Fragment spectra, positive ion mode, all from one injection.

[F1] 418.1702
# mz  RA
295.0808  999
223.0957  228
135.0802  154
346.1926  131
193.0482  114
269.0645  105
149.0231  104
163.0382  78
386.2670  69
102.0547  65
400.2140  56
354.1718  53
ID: Ion formula probably C18H28NO10+. Another ion of the same compound would help confirm this. RT = 651 s

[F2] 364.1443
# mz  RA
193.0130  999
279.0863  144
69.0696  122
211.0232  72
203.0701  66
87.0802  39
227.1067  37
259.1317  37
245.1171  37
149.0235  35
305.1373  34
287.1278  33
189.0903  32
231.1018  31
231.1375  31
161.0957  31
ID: Low-mass fragments fit 69.0696 C5H9+. RT = 652 s

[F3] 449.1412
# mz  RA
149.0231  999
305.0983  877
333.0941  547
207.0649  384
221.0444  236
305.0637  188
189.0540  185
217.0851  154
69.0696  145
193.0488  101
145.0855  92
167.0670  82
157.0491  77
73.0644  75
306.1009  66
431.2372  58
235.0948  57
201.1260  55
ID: Ion formula probably C20H26NaO10+. Another ion of the same compound would help confirm this. RT = 895 s.
Fragment ions: m/z 333.0941 C15H18NaO7+; m/z 305.0983 C14H18NaO6+; m/z 221.0444 C11H9O5+; m/z 217.0851 C13H13O3+; m/z 207.0649 C11H11O4+; m/z 201.1260 C14H17O+; m/z 193.0488 C10H9O4+; m/z 189.0540 C11H9O3+; m/z 167.0670 C7H12NaO3+; m/z 157.0491 C7H9O4+; m/z 149.0231 C8H5O3+; m/z 145.0855 C7H13O3+; m/z 73.0644 C4H9O+; m/z 69.0696 C5H9+

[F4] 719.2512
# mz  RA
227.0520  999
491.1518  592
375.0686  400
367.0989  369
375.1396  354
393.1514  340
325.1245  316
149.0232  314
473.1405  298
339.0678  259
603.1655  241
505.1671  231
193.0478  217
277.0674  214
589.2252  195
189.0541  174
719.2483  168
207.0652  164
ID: Ion formula probably C33H44NaO16+. RT = 1056 s.
Fragment ions: m/z 719.2483 C33H44NaO16+ precursor; m/z 603.1655 C27H32NaO14+; m/z 505.1671 C23H30NaO11+; m/z 491.1518 C22H28NaO11+; m/z 473.1405 C22H26NaO10+; m/z 393.1514 C18H26NaO8+; m/z 375.1396 C18H24NaO7+; m/z 375.0686 C16H16NaO9+; m/z 367.0989 C15H20NaO9+; m/z 339.0678 C13H16NaO9+; m/z 325.1245 C14H22NaO7+; m/z 277.0674 C12H14NaO6+; m/z 227.0520 C8H12NaO6+; m/z 207.0652 C11H11O4+; m/z 189.0541 C11H9O3+; m/z 149.0232 C8H5O3+

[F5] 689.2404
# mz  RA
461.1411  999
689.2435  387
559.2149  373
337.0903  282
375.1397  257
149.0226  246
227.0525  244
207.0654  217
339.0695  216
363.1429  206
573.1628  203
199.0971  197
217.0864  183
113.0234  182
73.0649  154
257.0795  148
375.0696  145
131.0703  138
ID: Low-mass fragments fit 149.0226 C8H5O3+, 131.0703 C6H11O3+, 113.0234 C5H5O3+, 73.0649 C4H9O+. Often a marker: 149.0226 (phthalate); isomers are possible. RT = 1074 s

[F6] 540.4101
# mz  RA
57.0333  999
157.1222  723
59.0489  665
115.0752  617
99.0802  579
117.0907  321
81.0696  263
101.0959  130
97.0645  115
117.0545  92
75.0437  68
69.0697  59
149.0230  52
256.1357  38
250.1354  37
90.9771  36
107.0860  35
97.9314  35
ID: Ion C27H58NO9+, likely [M+NH4]+ of C27H54O9; structure open. Likely class: Organooxygen compounds. RT = 1076 s.
Chance of each structure for C27H54O9 [M+NH4]+: 0.19 C=CCOCC(C)OCC(C)OCC(C)OCC(C)OCC(C)OCC(C)OCC(C)OCC(C)O (in silico); 0.03 C=CCOC(C)COC(C)COC(C)COC(C)COC(C)COC(C)COC(C)COC(C)CO (in silico); 0.78 not listed
Fragment ions: m/z 157.1222 C9H17O2+; m/z 149.0230 C8H5O3+; m/z 117.0907 C6H13O2+; m/z 117.0545 C5H9O3+; m/z 115.0752 C6H11O2+; m/z 101.0959 C6H13O+; m/z 99.0802 C6H11O+; m/z 97.0645 C6H9O+; m/z 81.0696 C6H9+; m/z 75.0437 C3H7O2+; m/z 69.0697 C5H9+; m/z 59.0489 C3H7O+; m/z 57.0333 C3H5O+

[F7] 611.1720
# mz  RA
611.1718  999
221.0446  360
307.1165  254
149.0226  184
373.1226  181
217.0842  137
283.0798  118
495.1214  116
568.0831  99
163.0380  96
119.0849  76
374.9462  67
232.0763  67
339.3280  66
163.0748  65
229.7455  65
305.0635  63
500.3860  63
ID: Ion formula probably C29H32NaO13+. RT = 1119 s.
Fragment ions: m/z 611.1718 C29H32NaO13+ precursor; m/z 373.1226 C27H17O2+; m/z 307.1165 C16H19O6+; m/z 305.0635 C13H14NaO7+; m/z 283.0798 C13H15O7+; m/z 221.0446 C11H9O5+; m/z 163.0748 C10H11O2+; m/z 163.0380 C9H7O3+; m/z 149.0226 C8H5O3+; m/z 119.0849 C9H11+

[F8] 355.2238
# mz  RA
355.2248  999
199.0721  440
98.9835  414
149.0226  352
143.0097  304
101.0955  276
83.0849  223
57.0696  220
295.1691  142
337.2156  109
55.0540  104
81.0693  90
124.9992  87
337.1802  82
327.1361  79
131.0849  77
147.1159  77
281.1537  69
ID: Ion C16H36O6P+, likely [M+H]+ of C16H35O6P; structure open. This scan alone may not settle the call. RT = 1120 s.
Chance of each structure for C16H35O6P [M+H]+: 0.15 CCCCOCCOP(=O)(OCCCC)OCCOCCCC (in silico); 0.85 not listed
Fragment ions: m/z 355.2248 C16H36O6P+ precursor; m/z 199.0721 C6H16O5P+; m/z 147.1159 C11H15+; m/z 143.0097 C2H8O5P+; m/z 131.0849 C10H11+; m/z 124.9992 C2H6O4P+; m/z 101.0955 C6H13O+; m/z 98.9835 H4O4P+; m/z 83.0849 C6H11+; m/z 81.0693 C6H9+; m/z 57.0696 C4H9+; m/z 55.0540 C4H7+

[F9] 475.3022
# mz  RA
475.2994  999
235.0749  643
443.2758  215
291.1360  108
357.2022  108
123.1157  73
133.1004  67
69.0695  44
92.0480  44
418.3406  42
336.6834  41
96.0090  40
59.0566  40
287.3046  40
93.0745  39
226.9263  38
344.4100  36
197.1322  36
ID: Ion formula probably C26H44NaO6+. RT = 1293 s

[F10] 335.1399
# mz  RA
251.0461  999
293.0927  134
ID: Formula candidates: C18H24O4P+, score 0.26. Mass differences fit C3H6 to 293.0927. RT = 1347 s

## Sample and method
Source given for the study: environmental samples
Acquired on: Q Exactive
Preparation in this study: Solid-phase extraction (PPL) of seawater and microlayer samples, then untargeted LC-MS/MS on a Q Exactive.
Sample: setting: seaspray mesocosm; extract: solid-phase extraction (PPL); material: dissolved organic matter
Dataset: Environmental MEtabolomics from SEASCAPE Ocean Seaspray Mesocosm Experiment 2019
